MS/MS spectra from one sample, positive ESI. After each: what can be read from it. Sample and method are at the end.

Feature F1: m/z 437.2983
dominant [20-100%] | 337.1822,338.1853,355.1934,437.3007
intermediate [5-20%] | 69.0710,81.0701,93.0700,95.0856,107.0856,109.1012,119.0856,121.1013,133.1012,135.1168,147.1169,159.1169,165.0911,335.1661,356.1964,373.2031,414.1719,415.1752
Low-mass fragments fit 159.1169 C12H15+, 147.1169 C11H15+, 135.1168 C10H15+, 133.1012 C10H13+, 121.1013 C9H13+, 119.0856 C9H11+, 109.1012 C8H13+, 107.0856 C8H11+, 95.0856 C7H11+, 93.0700 C7H9+, 81.0701 C6H9+, 69.0710 C5H9+. It comes off at 324 s.

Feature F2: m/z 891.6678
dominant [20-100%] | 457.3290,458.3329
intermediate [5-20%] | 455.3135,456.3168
Tentative composition C54H92NaO8+. Likely class: Steroids and steroid derivatives. It comes off at 322 s.

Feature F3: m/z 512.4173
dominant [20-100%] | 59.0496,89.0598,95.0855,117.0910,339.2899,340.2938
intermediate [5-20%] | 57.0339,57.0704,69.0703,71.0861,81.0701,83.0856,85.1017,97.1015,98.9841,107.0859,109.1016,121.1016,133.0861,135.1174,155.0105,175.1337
Ion C26H58NO8+, likely [M+NH4]+ of C26H54O8; structure open. A better scan would help confirm this. It comes off at 330 s.
Fragment ions: 57.0339: C3H5O+; 57.0704: C4H9+; 59.0496: C3H7O+; 69.0703: C5H9+; 71.0861: C5H11+; 81.0701: C6H9+; 83.0856: C6H11+; 85.1017: C6H13+; 89.0598: C4H9O2+; 95.0855: C7H11+; 97.1015: C7H13+; 107.0859: C8H11+; 109.1016: C8H13+; 117.0910: C6H13O2+; 121.1016: C9H13+; 133.0861: C6H13O3+; 135.1174: C10H15+; 175.1337: C9H19O3+
Ranked candidates for C26H54O8 [M+NH4]+: Dodecylheptaglycol, CCCCCCCCCCCCOCCOCCOCCOCCOCCOCCOCCO 0.48; none of these 0.52

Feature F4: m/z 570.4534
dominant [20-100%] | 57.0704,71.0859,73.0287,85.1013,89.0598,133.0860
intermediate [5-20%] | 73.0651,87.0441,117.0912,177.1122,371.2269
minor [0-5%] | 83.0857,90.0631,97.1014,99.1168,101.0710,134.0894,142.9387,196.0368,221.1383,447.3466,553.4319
Ion C29H64NO9+, likely [M+NH4]+ of C29H60O9; structure open. Likely class: Organooxygen compounds. It comes off at 330 s.
Fragment ions: 57.0704: C4H9+; 71.0859: C5H11+; 73.0287: C3H5O2+; 73.0651: C4H9O+; 85.1013: C6H13+; 87.0441: C4H7O2+; 89.0598: C4H9O2+; 99.1168: C7H15+; 117.0912: C6H13O2+; 133.0860: C6H13O3+; 177.1122: C8H17O4+; 371.2269: C16H35O9+
Ranked candidates for C29H60O9 [M+NH4]+: CCCCCCCCCCCCCOCCOCCOCCOCCOCCOCCOCCOCCO 0.22; CCCCCCCCCCCC(C)OCCOCCOCCOCCOCCOCCOCCOCCO 0.15; none of these 0.63

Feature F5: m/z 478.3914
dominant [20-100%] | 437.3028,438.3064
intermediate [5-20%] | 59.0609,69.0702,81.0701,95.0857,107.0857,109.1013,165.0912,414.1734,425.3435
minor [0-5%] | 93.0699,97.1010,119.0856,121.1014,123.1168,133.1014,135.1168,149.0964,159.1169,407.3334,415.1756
Tentative composition C29H52NO4+. A better scan would help confirm this. Some main peaks are unassigned, so the spectrum may be mixed. It comes off at 324 s.

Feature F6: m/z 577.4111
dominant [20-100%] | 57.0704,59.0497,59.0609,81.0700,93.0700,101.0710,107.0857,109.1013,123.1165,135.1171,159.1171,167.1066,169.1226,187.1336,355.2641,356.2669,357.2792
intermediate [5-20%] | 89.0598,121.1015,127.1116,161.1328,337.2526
Tentative composition C34H57O7+. It comes off at 327 s.
Fragment ions: 57.0704: C4H9+; 59.0497: C3H7O+; 81.0700: C6H9+; 93.0700: C7H9+; 107.0857: C8H11+; 109.1013: C8H13+; 121.1015: C9H13+; 123.1165: C9H15+; 127.1116: C8H15O+; 135.1171: C10H15+; 159.1171: C12H15+; 161.1328: C12H17+; 167.1066: C10H15O2+; 169.1226: C10H17O2+; 187.1336: C10H19O3+; 355.2641: C24H35O2+; 357.2792: C24H37O2+

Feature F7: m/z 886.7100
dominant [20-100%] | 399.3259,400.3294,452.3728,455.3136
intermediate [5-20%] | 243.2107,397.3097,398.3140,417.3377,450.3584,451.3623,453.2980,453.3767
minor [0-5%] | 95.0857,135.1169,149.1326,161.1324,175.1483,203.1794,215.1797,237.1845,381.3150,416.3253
Ion C54H96NO8+, likely [2M+NH4]+ of C27H46O4; structure open. Another ion of the same compound would help confirm this. It comes off at 323 s.
Fragment ions: 135.1169: C10H15+; 161.1324: C12H17+; 175.1483: C13H19+; 203.1794: C15H23+; 215.1797: C16H23+; 243.2107: C18H27+; 381.3150: C27H41O+; 397.3097: C27H41O2+; 399.3259: C27H43O2+; 417.3377: C27H45O3+; 450.3584: C27H48NO4+; 451.3623: C24H51O7+; 452.3728: C27H50NO4+; 453.2980: C29H41O4+; 455.3136: C29H43O4+

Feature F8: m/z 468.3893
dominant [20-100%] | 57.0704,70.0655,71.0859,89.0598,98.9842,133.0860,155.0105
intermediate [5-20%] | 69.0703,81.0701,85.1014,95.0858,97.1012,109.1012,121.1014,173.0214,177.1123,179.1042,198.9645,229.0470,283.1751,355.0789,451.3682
Tentative composition C24H54NO7+. Likely class: Organooxygen compounds. It comes off at 330 s.
Fragment ions: 57.0704: C4H9+; 69.0703: C5H9+; 71.0859: C5H11+; 81.0701: C6H9+; 85.1014: C6H13+; 95.0858: C7H11+; 97.1012: C7H13+; 109.1012: C8H13+; 121.1014: C9H13+; 283.1751: C12H27O7+

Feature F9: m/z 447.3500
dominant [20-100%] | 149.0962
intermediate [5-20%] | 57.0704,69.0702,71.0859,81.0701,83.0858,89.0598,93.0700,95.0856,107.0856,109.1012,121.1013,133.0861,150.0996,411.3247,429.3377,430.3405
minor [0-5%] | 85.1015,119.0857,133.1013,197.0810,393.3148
Tentative composition C28H47O4+. A better scan would help confirm this. It comes off at 324 s.
Fragment ions: 57.0704: C4H9+; 69.0702: C5H9+; 71.0859: C5H11+; 81.0701: C6H9+; 83.0858: C6H11+; 85.1015: C6H13+; 93.0700: C7H9+; 95.0856: C7H11+; 107.0856: C8H11+; 109.1012: C8H13+; 119.0857: C9H11+; 121.1013: C9H13+; 133.1013: C10H13+; 149.0962: C10H13O+; 197.0810: C10H13O4+; 393.3148: C28H41O+ (3 H2O lost); 411.3247: C28H43O2+ (2 H2O lost); 429.3377: C28H45O3+ (H2O lost)

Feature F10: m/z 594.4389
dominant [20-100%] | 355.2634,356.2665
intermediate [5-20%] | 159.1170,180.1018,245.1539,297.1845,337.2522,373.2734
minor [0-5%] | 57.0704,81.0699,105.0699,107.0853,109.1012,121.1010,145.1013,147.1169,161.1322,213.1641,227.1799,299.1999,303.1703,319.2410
Ion C34H60NO7+, likely [M+NH4]+ of C34H56O7; structure open. Some main peaks are unassigned, so the spectrum may be mixed. It comes off at 327 s.

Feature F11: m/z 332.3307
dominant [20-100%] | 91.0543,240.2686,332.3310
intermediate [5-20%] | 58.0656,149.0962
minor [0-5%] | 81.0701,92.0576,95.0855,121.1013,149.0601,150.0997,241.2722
Tentatively Benzyl-dimethyl-tetradecylammonium, CCCCCCCCCCCCCC[N+](C)(C)Cc1ccccc1 or a related isomer (C23H42N, [M]+). Likely class: Benzene and substituted derivatives. It comes off at 326 s.
Fragment ions: 58.0656: C3H8N+; 91.0543: C7H7+; 240.2686: C16H34N+ (C7H8 lost); 332.3310: precursor
Ranked candidates for C23H42N [M]+: Benzyl-dimethyl-tetradecylammonium, CCCCCCCCCCCCCC[N+](C)(C)Cc1ccccc1 0.66; none of these 0.34

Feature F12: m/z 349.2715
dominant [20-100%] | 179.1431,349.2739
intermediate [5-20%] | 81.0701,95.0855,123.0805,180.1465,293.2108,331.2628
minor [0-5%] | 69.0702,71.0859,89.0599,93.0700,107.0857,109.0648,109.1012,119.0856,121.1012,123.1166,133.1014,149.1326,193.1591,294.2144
Tentative composition C22H37O3+. It comes off at 323 s.
Fragment ions: 69.0702: C5H9+; 71.0859: C5H11+; 81.0701: C6H9+; 95.0855: C7H11+; 109.0648: C7H9O+; 123.0805: C8H11O+; 179.1431: C12H19O+; 293.2108: C18H29O3+ (C4H8 lost); 331.2628: C22H35O2+ (H2O lost); 349.2739: precursor
Ranked candidates for C22H36O3 [M+H]+: CCCC=Cc1oc(CCCCCCCCCCC(=O)O)c(C)c1C 0.09; 12,15-Epoxy-13,14-dimethyleicosa-10,12,14-trienoic acid, CCCCCc1oc(C=CCCCCCCCCC(=O)O)c(C)c1C 0.07; none of these 0.84

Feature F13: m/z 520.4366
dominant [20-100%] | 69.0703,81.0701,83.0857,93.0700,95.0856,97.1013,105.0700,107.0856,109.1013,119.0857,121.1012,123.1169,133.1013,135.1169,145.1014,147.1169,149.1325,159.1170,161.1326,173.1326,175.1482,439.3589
Tentative composition C32H58NO4+. A better scan would help confirm this. It comes off at 326 s.
Fragment ions: 69.0703: C5H9+; 81.0701: C6H9+; 83.0857: C6H11+; 93.0700: C7H9+; 95.0856: C7H11+; 97.1013: C7H13+; 105.0700: C8H9+; 107.0856: C8H11+; 109.1013: C8H13+; 119.0857: C9H11+; 121.1012: C9H13+; 123.1169: C9H15+; 133.1013: C10H13+; 135.1169: C10H15+; 145.1014: C11H13+; 147.1169: C11H15+; 149.1325: C11H17+; 159.1170: C12H15+; 161.1326: C12H17+; 173.1326: C13H17+; 175.1482: C13H19+; 439.3589: C30H47O2+ (C2H11NO2 lost)

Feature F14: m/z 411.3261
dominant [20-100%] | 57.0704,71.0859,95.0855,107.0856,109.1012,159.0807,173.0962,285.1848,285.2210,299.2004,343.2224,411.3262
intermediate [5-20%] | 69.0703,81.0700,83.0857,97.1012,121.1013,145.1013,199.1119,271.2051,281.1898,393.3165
Losses from the precursor: H2O to 393.3165. Low-mass fragments fit 145.1013 C11H13+, 121.1013 C9H13+, 109.1012 C8H13+, 107.0856 C8H11+, 97.1012 C7H13+, 95.0855 C7H11+, 83.0857 C6H11+, 81.0700 C6H9+, 71.0859 C5H11+, 69.0703 C5H9+, 57.0704 C4H9+. It comes off at 328 s.

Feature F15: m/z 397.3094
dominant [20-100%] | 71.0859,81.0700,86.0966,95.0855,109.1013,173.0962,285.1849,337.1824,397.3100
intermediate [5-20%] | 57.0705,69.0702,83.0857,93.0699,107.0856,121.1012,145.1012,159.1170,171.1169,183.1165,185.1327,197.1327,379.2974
Losses from the precursor: H2O to 379.2974. Low-mass fragments fit 171.1169 C13H15+, 159.1170 C12H15+, 145.1012 C11H13+, 121.1012 C9H13+, 109.1013 C8H13+, 107.0856 C8H11+, 95.0855 C7H11+, 93.0699 C7H9+, 86.0966 C5H12N+, 83.0857 C6H11+, 81.0700 C6H9+, 71.0859 C5H11+, 69.0702 C5H9+, 57.0705 C4H9+. It comes off at 326 s.

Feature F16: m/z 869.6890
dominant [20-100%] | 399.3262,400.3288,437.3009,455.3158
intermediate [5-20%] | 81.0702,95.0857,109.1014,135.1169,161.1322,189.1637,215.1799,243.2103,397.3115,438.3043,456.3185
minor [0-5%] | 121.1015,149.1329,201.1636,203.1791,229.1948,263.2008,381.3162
Tentative composition C54H93O8+. It comes off at 323 s.
Fragment ions: 81.0702: C6H9+; 95.0857: C7H11+; 109.1014: C8H13+; 121.1015: C9H13+; 135.1169: C10H15+; 149.1329: C11H17+; 161.1322: C12H17+; 189.1637: C14H21+; 201.1636: C15H21+; 203.1791: C15H23+; 215.1799: C16H23+; 229.1948: C17H25+; 243.2103: C18H27+; 263.2008: C17H27O2+; 397.3115: C27H41O2+; 399.3262: C27H43O2+; 455.3158: C29H43O4+
Ranked candidates for C27H46O4 [2M+H]+: 3beta,7beta-Dihydroxy-5beta-cholestan-26-oic acid, CC(CCCC(C)C1CCC2C3C(O)CC4CC(O)CCC4(C)C3CCC12C)C(=O)O 0.30; none of these 0.70

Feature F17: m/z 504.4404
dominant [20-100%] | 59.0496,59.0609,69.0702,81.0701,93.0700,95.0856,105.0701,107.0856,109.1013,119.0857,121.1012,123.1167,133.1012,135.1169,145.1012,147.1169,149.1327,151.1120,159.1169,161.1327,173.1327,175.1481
Ion C32H58NO3+, likely [M+NH4]+ of C32H54O3; structure open. It comes off at 329 s.
Fragment ions: 59.0496: C3H7O+; 69.0702: C5H9+; 81.0701: C6H9+; 93.0700: C7H9+; 95.0856: C7H11+; 105.0701: C8H9+; 107.0856: C8H11+; 109.1013: C8H13+; 119.0857: C9H11+; 121.1012: C9H13+; 123.1167: C9H15+; 133.1012: C10H13+; 135.1169: C10H15+; 145.1012: C11H13+; 147.1169: C11H15+; 149.1327: C11H17+; 151.1120: C10H15O+; 159.1169: C12H15+; 161.1327: C12H17+; 173.1327: C13H17+; 175.1481: C13H19+

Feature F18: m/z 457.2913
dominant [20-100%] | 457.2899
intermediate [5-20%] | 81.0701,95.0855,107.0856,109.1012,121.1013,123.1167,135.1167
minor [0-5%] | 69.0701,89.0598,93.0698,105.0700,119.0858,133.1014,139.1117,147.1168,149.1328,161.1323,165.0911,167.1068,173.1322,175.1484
Ranked ion formulas (unconfirmed): C23H41N2O7+, score 0.56. Top candidate: [M+H]+ of C23H40N2O7. Under C23H41N2O7+: main product ions: 175.1484 C13H19+, 173.1322 C13H17+, 167.1068 C10H15O2+, 165.0911 C10H13O2+, 161.1323 C12H17+, 149.1328 C11H17+, 147.1168 C11H15+, 139.1117 C9H15O+, 135.1167 C10H15+, 133.1014 C10H13+, 123.1167 C9H15+, 121.1013 C9H13+, 119.0858 C9H11+, 109.1012 C8H13+, 107.0856 C8H11+, 105.0700 C8H9+, 95.0855 C7H11+, 93.0698 C7H9+, 89.0598 C4H9O2+, 81.0701 C6H9+, 69.0701 C5H9+. It comes off at 325 s.

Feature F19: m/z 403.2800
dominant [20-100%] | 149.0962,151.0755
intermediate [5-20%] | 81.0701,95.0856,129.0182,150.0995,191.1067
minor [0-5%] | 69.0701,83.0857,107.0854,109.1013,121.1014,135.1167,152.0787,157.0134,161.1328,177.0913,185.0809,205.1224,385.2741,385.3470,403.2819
Low-mass fragments fit 95.0856 C7H11+, 81.0701 C6H9+. Ranked ion formulas (unconfirmed): C20H39N2O6+, score 0.44. It comes off at 328 s.

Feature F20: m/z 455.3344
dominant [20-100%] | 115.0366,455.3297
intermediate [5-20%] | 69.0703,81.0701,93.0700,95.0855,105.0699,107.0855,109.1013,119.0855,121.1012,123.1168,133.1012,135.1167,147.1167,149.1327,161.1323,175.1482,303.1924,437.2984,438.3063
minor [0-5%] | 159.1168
Losses from the precursor: NH3 to 438.3063. Low-mass fragments fit 161.1323 C12H17+, 159.1168 C12H15+, 149.1327 C11H17+, 147.1167 C11H15+, 135.1167 C10H15+, 133.1012 C10H13+, 123.1168 C9H15+, 121.1012 C9H13+, 119.0855 C9H11+, 109.1013 C8H13+, 107.0855 C8H11+, 105.0699 C8H9+, 95.0855 C7H11+, 93.0700 C7H9+, 81.0701 C6H9+, 69.0703 C5H9+. It comes off at 328 s.

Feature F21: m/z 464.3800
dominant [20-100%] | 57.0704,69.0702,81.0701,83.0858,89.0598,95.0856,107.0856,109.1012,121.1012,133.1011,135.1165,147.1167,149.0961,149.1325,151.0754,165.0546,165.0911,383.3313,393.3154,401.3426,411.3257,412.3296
Low-mass fragments fit 149.1325 C11H17+, 147.1167 C11H15+, 135.1165 C10H15+, 133.1011 C10H13+, 121.1012 C9H13+, 109.1012 C8H13+, 107.0856 C8H11+, 95.0856 C7H11+, 89.0598 C4H9O2+, 83.0858 C6H11+, 81.0701 C6H9+, 69.0702 C5H9+, 57.0704 C4H9+. It comes off at 325 s.

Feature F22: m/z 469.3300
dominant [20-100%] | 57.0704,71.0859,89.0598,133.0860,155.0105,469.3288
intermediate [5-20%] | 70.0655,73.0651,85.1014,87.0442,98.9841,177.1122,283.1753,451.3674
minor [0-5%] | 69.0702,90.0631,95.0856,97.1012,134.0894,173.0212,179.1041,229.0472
Low-mass fragments fit 89.0598 C4H9O2+, 87.0442 C4H7O2+, 85.1014 C6H13+, 71.0859 C5H11+, 70.0655 C4H8N+, 57.0704 C4H9+. It comes off at 329 s.

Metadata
Species: Rattus norvegicus
MS platform: Q Exactive
Material: feces
Study: ONR RatStudy
